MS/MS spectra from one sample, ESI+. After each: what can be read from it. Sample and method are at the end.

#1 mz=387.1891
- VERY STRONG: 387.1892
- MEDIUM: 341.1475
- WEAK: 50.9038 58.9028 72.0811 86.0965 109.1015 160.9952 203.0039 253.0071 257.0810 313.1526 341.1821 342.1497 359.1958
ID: Best ion formula, uncertain: C19H28N2NaO5+. This scan alone may not settle the call. (p = 0.72). Eluted at 3.4 min.
Peak formulas, by exact mass: 387.1892 C19H28N2NaO5+ (precursor) | 359.1958 C18H28N2NaO4+ | 341.1475 C17H22N2NaO4+ | 313.1526 C16H22N2NaO3+ | 109.1015 C8H13+ | 86.0965 C5H12N+ | 72.0811 C4H10N+

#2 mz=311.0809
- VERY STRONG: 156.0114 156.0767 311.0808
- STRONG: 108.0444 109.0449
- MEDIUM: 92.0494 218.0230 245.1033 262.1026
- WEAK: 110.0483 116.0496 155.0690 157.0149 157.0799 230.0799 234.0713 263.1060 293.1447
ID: [M+H]+ of C12H14N4O4S, probably Sulfadimethoxine, COc1cc(NS(=O)(=O)c2ccc(N)cc2)nc(OC)n1. (p = 0.78). Eluted at 3.4 min.
Peak formulas, by exact mass: 311.0808 C12H15N4O4S+ (precursor) | 245.1033 C12H13N4O2+ | 218.0230 C6H8N3O4S+ | 156.0767 C6H10N3O2+ | 156.0114 C6H6NO2S+ | 116.0496 C8H6N+ | 108.0444 C6H6NO+ | 92.0494 C6H6N+
Ranked candidates for C12H14N4O4S [M+H]+: 78% Sulfadimethoxine, COc1cc(NS(=O)(=O)c2ccc(N)cc2)nc(OC)n1 | 9% sulphamoprine, COc1cc(OC)nc(NS(=O)(=O)c2ccc(N)cc2)n1 | 5% Sulfadoxine, COc1ncnc(NS(=O)(=O)c2ccc(N)cc2)c1OC | 8% none of these

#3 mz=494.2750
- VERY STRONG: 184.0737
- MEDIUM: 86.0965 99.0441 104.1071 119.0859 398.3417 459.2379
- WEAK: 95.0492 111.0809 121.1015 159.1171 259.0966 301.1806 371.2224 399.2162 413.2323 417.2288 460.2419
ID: Precursor loses H2O + NH3 to 459.2379. Ranked ion formulas (unconfirmed): C26H40NO8+ 0.81. Under C26H40NO8+: fragments: 459.2379 C26H35O7+, 417.2288 C24H33O6+, 413.2323 C25H33O5+, 399.2162 C24H31O5+, 371.2224 C23H31O4+, 301.1806 C19H25O3+, 259.0966 C15H15O4+, 159.1171 C12H15+, 121.1015 C9H13+, 119.0859 C9H11+, 111.0809 C7H11O+, 99.0441 C5H7O2+, 95.0492 C6H7O+. Eluted at 3.4 min.

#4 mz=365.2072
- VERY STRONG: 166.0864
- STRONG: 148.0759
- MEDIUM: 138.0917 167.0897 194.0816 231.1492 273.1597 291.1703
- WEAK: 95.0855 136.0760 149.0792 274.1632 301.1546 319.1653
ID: Best ion formula, uncertain: C19H29N2O5+. (p = 0.75). Eluted at 3.4 min.
Peak formulas, by exact mass: 319.1653 C17H23N2O4+ | 301.1546 C17H21N2O3+ | 291.1703 C16H23N2O3+ | 273.1597 C16H21N2O2+ | 231.1492 C14H19N2O+ | 194.0816 C10H12NO3+ | 166.0864 C9H12NO2+ | 148.0759 C9H10NO+ | 138.0917 C8H12NO+ | 136.0760 C8H10NO+ | 95.0855 C7H11+

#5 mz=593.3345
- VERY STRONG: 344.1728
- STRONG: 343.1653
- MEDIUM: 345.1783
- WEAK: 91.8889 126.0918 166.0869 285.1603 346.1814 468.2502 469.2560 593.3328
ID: C33H45N4O6+; most likely C33H44N4O6 as [M+H]+. No structure assigned. Class: Tetrapyrroles and derivatives. (p = 0.72). Eluted at 3.3 min.
Peak formulas, by exact mass: 593.3328 C33H45N4O6+ (precursor) | 468.2502 C26H34N3O5+ | 344.1728 C19H24N2O4+• | 343.1653 C19H23N2O4+ | 166.0869 C9H12NO2+
Ranked candidates for C33H44N4O6 [M+H]+: 16% CCC1=C(C)C(Cc2[nH]c(C=C3N=C(CC4NC(=O)C(C)C4CC)C(C)=C3CCC(=O)O)c(CCC(=O)O)c2C)NC1=O (in silico) | 84% none of these

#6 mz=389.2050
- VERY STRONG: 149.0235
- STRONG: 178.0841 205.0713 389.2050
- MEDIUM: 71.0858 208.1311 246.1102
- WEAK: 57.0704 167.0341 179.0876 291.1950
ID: Best ion formula, uncertain: C19H30N2NaO5+. (p = 0.51). Eluted at 3.3 min.
Peak formulas, by exact mass: 389.2050 C19H30N2NaO5+ (precursor) | 291.1950 C18H27O3+ | 246.1102 C12H17NNaO3+ | 208.1311 C10H19NNaO2+ | 205.0713 C9H12NNaO3+• | 178.0841 C8H13NNaO2+ | 167.0341 C8H7O4+ | 149.0235 C8H5O3+ | 71.0858 C5H11+ | 57.0704 C4H9+

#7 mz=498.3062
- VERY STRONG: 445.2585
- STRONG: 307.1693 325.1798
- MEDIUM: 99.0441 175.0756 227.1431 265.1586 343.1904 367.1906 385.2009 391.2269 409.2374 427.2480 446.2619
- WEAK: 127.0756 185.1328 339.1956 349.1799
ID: C26H44NO8+; most likely C26H40O8 as [M+NH4]+. No structure assigned. (p = 0.81). Eluted at 3.4 min.
Peak formulas, by exact mass: 445.2585 C26H37O6+ | 427.2480 C26H35O5+ | 409.2374 C26H33O4+ | 385.2009 C23H29O5+ | 367.1906 C23H27O4+ | 265.1586 C19H21O+ | 227.1431 C16H19O+ | 185.1328 C14H17+ | 175.0756 C11H11O2+ | 127.0756 C7H11O2+ | 99.0441 C5H7O2+

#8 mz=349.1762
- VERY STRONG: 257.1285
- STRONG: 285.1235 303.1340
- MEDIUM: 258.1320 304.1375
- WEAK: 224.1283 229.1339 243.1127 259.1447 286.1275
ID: C18H25N2O5+; most likely C18H24N2O5 as [M+H]+. No structure assigned. (p = 0.72). Eluted at 3.5 min.
Peak formulas, by exact mass: 303.1340 C16H19N2O4+ | 285.1235 C16H17N2O3+ | 259.1447 C15H19N2O2+ | 257.1285 C15H17N2O2+ | 243.1127 C14H15N2O2+ | 229.1339 C14H17N2O+ | 224.1283 C12H18NO3+

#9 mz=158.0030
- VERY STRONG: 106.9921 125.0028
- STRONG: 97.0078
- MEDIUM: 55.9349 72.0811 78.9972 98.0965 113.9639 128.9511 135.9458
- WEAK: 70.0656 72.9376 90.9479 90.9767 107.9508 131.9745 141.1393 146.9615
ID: No confident match or formula. Eluted at 3.5 min.

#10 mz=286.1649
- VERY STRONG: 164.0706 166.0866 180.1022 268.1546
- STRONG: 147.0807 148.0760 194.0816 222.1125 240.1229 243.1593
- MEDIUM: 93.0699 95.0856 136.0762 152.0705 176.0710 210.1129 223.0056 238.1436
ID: C14H24NO5+; most likely C14H23NO5 as [M+H]+. No structure assigned. (p = 0.91). Eluted at 3.5 min.
Peak formulas, by exact mass: 268.1546 C14H22NO4+ | 243.1593 C13H23O4+ | 240.1229 C12H18NO4+ | 238.1436 C13H20NO3+ | 222.1125 C12H16NO3+ | 210.1129 C11H16NO3+ | 180.1022 C10H14NO2+ | 166.0866 C9H12NO2+ | 152.0705 C8H10NO2+ | 148.0760 C9H10NO+ | 147.0807 C10H11O+ | 136.0762 C8H10NO+ | 95.0856 C7H11+ | 93.0699 C7H9+

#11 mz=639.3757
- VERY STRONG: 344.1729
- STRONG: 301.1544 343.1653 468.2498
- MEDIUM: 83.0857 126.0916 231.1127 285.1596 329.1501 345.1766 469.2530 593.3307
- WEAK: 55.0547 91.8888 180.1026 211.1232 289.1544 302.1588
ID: Best ion formula, uncertain: C35H51N4O7+. Class: Tetrapyrroles and derivatives. (p = 0.77). Eluted at 3.5 min.
Peak formulas, by exact mass: 468.2498 C26H34N3O5+ | 344.1729 C19H24N2O4+• | 343.1653 C19H23N2O4+ | 329.1501 C18H21N2O4+ | 301.1544 C17H21N2O3+ | 289.1544 C16H21N2O3+ | 285.1596 C17H21N2O2+ | 231.1127 C13H15N2O2+ | 211.1232 C14H15N2+ | 180.1026 C10H14NO2+ | 126.0916 C7H12NO+ | 83.0857 C6H11+ | 55.0547 C4H7+

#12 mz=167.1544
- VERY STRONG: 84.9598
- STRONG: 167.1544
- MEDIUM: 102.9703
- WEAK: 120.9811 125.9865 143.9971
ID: Best ion formula, uncertain: C10H19N2+. The call may need more than this one scan. Much of the strong signal is not assigned to this ion. Eluted at 3.5 min.

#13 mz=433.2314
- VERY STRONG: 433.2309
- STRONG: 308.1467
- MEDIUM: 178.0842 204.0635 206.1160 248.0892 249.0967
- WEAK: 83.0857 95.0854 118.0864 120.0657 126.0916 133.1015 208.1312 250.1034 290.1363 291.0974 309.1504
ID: C21H34N2NaO6+; most likely C21H34N2O6 as [M+Na]+. No structure assigned. (p = 0.74). Eluted at 3.5 min.
Peak formulas, by exact mass: 433.2309 C21H34N2NaO6+ (precursor) | 308.1467 C14H23NNaO5+ | 290.1363 C14H21NNaO4+ | 249.0967 C11H16NNaO4+• | 248.0892 C11H15NNaO4+ | 208.1312 C10H19NNaO2+ | 206.1160 C10H17NNaO2+ | 204.0635 C9H11NNaO3+ | 178.0842 C8H13NNaO2+ | 133.1015 C10H13+ | 126.0916 C7H12NO+ | 120.0657 C4H10NO3+ | 118.0864 C5H12NO2+ | 95.0854 C7H11+ | 83.0857 C6H11+

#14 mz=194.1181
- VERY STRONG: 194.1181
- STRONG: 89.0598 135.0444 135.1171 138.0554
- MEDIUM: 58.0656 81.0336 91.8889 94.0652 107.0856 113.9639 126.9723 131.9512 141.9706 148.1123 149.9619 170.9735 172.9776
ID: Best ion formula, uncertain: C11H16NO2+. (p = 0.84). Eluted at 3.5 min.
Peak formulas, by exact mass: 194.1181 C11H16NO2+ (precursor) | 148.1123 C10H14N+ | 138.0554 C7H8NO2+ | 135.1171 C10H15+ | 135.0444 C8H7O2+ | 107.0856 C8H11+ | 94.0652 C6H8N+ | 81.0336 C5H5O+ | 58.0656 C3H8N+

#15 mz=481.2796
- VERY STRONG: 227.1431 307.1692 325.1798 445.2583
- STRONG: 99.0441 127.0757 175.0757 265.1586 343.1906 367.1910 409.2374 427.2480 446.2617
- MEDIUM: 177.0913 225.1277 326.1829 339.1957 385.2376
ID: Best ion formula, uncertain: C26H41O8+. Another ion of the same compound would help confirm this. (p = 0.82). Eluted at 3.4 min.
Peak formulas, by exact mass: 445.2583 C26H37O6+ | 427.2480 C26H35O5+ | 409.2374 C26H33O4+ | 385.2376 C24H33O4+ | 367.1910 C23H27O4+ | 227.1431 C16H19O+ | 225.1277 C16H17O+ | 177.0913 C11H13O2+ | 175.0757 C11H11O2+ | 127.0757 C7H11O2+ | 99.0441 C5H7O2+

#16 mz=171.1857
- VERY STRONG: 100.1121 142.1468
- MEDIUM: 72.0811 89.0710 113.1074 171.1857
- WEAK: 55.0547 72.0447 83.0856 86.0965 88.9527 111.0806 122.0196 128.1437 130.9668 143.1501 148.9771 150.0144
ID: C10H23N2+; most likely C10H22N2 as [M+H]+. No structure assigned. (p = 0.88). Eluted at 3.3 min.
Peak formulas, by exact mass: 171.1857 C10H23N2+ (precursor) | 128.1437 C8H18N+ | 113.1074 C6H13N2+ | 100.1121 C6H14N+ | 86.0965 C5H12N+ | 83.0856 C6H11+ | 72.0811 C4H10N+ | 55.0547 C4H7+
Ranked candidates for C10H22N2 [M+H]+: 15% N,N,N',N'-tetraethylethene-1,2-diamine, CCN(C=CN(CC)CC)CC | 85% none of these

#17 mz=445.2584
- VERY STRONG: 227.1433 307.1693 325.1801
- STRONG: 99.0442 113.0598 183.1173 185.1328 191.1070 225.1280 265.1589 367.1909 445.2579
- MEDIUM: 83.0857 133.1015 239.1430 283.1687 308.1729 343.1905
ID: Best ion formula, uncertain: C26H37O6+. (p = 0.78). Eluted at 3.4 min.
Peak formulas, by exact mass: 445.2579 C26H37O6+ (precursor) | 367.1909 C23H27O4+ | 343.1905 C21H27O4+ | 325.1801 C21H25O3+ | 283.1687 C19H23O2+ | 265.1589 C19H21O+ | 239.1430 C17H19O+ | 227.1433 C16H19O+ | 225.1280 C16H17O+ | 191.1070 C12H15O2+ | 185.1328 C14H17+ | 183.1173 C14H15+ | 133.1015 C10H13+ | 113.0598 C6H9O2+ | 99.0442 C5H7O2+ | 83.0857 C6H11+

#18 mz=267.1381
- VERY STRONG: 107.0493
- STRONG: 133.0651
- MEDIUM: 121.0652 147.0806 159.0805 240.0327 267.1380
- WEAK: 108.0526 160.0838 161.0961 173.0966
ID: C18H19O2+; most likely C18H18O2 as [M+H]+. No structure assigned. (p = 0.78). Eluted at 3.4 min.
Peak formulas, by exact mass: 267.1380 C18H19O2+ (precursor) | 173.0966 C12H13O+ | 159.0805 C11H11O+ | 147.0806 C10H11O+ | 133.0651 C9H9O+ | 121.0652 C8H9O+ | 107.0493 C7H7O+
Ranked candidates for C18H18O2 [M+H]+: 8% 4b,5,6,10b,11,12-hexahydrochrysene-2,8-diol, Oc1ccc2c(c1)CCC1c3ccc(O)cc3CCC21 | 5% Oc1ccc2c(c1)CCC1(C2)Cc2ccc(O)cc2C1 | 4% Oc1ccc2c(c1)CC1(CC2)Cc2ccc(O)cc2C1 | 83% none of these

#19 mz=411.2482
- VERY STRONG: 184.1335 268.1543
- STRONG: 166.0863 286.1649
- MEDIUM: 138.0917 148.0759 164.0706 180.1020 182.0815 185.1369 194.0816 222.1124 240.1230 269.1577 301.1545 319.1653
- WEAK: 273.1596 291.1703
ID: Best ion formula, uncertain: C21H35N2O6+. (p = 0.59). Eluted at 3.4 min.
Peak formulas, by exact mass: 291.1703 C16H23N2O3+ | 286.1649 C14H24NO5+ | 268.1543 C14H22NO4+ | 240.1230 C12H18NO4+ | 222.1124 C12H16NO3+ | 194.0816 C10H12NO3+ | 184.1335 C10H18NO2+ | 182.0815 C9H12NO3+ | 180.1020 C10H14NO2+ | 166.0863 C9H12NO2+ | 164.0706 C9H10NO2+ | 148.0759 C9H10NO+ | 138.0917 C8H12NO+

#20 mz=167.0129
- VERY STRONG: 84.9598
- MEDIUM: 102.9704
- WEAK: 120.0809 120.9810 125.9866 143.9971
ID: Likely inorganic or metal-containing ion. (p = 0.80). Eluted at 3.3 min.

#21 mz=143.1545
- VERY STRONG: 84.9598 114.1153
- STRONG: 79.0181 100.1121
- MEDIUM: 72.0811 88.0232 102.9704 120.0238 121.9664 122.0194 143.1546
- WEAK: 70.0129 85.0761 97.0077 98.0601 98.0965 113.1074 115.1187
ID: C8H19N2+; most likely C8H18N2 as [M+H]+. No structure assigned. Much of the strong signal is not assigned to this ion. Eluted at 3.4 min.

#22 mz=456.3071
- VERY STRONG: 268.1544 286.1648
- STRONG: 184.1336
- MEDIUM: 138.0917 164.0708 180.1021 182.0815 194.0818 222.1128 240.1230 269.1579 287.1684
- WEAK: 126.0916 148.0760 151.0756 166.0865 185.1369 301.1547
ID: Ranked ion formulas (unconfirmed): C23H42N3O6+ 0.56. The first would be C23H41N3O6 as [M+H]+. Under C23H42N3O6+: main product ions: 286.1648 C14H24NO5+, 268.1544 C14H22NO4+, 240.1230 C12H18NO4+, 222.1128 C12H16NO3+, 194.0818 C10H12NO3+, 184.1336 C10H18NO2+, 182.0815 C9H12NO3+, 180.1021 C10H14NO2+, 166.0865 C9H12NO2+, 164.0708 C9H10NO2+, 151.0756 C9H11O2+, 148.0760 C9H10NO+, 138.0917 C8H12NO+, 126.0916 C7H12NO+. Eluted at 3.5 min.

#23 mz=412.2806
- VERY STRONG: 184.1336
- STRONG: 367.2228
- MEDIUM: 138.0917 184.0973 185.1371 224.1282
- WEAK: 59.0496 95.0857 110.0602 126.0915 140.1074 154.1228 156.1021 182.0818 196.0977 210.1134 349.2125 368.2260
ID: C21H38N3O5+; most likely C21H34N2O5 as [M+NH4]+. No structure assigned. (p = 0.81). Eluted at 3.3 min.
Peak formulas, by exact mass: 367.2228 C19H31N2O5+ | 349.2125 C19H29N2O4+ | 224.1282 C12H18NO3+ | 184.1336 C10H18NO2+ | 184.0973 C9H14NO3+ | 182.0818 C9H12NO3+ | 154.1228 C9H16NO+ | 140.1074 C8H14NO+ | 138.0917 C8H12NO+ | 126.0915 C7H12NO+ | 110.0602 C6H8NO+ | 95.0857 C7H11+ | 59.0496 C3H7O+

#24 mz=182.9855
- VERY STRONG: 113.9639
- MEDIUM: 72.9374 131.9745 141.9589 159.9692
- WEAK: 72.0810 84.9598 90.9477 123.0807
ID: Likely inorganic or metal-containing ion. (p = 0.80). Eluted at 3.4 min.

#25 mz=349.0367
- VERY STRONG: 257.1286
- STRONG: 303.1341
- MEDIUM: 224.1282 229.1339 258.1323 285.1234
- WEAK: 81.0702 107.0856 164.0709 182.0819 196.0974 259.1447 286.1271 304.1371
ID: Composition C12H14KN4O4S+; not identified further. Another ion of the same compound would help confirm this. Much of the strong signal is not assigned to this ion. Eluted at 3.4 min.
